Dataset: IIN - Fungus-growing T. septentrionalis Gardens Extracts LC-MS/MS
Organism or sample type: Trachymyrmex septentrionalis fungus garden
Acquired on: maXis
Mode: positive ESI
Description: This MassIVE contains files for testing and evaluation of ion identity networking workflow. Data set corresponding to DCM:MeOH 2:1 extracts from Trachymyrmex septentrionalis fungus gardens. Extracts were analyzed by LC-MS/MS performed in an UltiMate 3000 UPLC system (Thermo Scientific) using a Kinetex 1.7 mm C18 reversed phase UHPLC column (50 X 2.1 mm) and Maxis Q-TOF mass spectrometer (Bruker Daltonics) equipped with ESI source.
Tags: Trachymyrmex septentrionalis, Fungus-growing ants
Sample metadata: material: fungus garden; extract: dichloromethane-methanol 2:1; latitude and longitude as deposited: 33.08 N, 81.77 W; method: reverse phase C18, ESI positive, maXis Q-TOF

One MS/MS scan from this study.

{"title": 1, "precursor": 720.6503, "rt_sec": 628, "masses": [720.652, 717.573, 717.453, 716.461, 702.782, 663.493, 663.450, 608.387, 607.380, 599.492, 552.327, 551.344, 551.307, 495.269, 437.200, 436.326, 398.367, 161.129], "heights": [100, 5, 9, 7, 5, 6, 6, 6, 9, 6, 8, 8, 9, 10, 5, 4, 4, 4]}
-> Tentative composition C43H87NNaO5+. This ion alone may not settle the call.
